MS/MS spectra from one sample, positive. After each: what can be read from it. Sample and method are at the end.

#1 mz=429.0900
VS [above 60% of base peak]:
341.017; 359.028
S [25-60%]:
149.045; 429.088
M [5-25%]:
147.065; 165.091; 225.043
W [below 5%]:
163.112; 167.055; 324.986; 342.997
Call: Reads as siloxane background ion. Confidence 0.95. RT 983 s.

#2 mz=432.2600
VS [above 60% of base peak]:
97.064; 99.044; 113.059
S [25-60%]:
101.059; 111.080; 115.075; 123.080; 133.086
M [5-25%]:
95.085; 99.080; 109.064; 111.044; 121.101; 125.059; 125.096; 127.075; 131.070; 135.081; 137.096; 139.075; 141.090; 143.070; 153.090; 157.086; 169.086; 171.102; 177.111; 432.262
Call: Fragments with one fitting formula: 171.102 C9H15O3+, 157.086 C8H13O3+, 143.070 C7H11O3+, 137.096 C9H13O+, 135.081 C9H11O+, 133.086 C6H13O3+, 131.070 C6H11O3+, 127.075 C7H11O2+, 125.059 C7H9O2+, 121.101 C9H13+, 115.075 C6H11O2+, 113.059 C6H9O2+, 111.080 C7H11O+, 109.064 C7H9O+, 95.085 C7H11+. RT 12 s.

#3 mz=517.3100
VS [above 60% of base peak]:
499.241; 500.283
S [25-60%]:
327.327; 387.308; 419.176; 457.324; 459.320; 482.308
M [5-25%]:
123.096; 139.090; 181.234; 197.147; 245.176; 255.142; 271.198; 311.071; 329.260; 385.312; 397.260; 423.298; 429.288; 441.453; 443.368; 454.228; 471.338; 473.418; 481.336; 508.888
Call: Neutral losses: NH3 to 500.283, HCl to 481.336. RT 32 s.

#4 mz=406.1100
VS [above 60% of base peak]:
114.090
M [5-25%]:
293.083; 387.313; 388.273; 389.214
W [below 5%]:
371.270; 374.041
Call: Ranked ion formulas (unconfirmed): C17H21NNaO9+ 0.12. RT 149 s.

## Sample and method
Instrument: LTQ Velos ETD
Preparation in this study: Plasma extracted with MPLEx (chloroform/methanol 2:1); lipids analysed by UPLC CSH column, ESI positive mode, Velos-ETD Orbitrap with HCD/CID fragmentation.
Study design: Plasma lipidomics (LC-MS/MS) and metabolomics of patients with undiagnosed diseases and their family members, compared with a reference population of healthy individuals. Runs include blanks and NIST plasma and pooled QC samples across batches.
Sample: method: LC-MS/MS lipidomics, positive mode; run type: pooled QC
Data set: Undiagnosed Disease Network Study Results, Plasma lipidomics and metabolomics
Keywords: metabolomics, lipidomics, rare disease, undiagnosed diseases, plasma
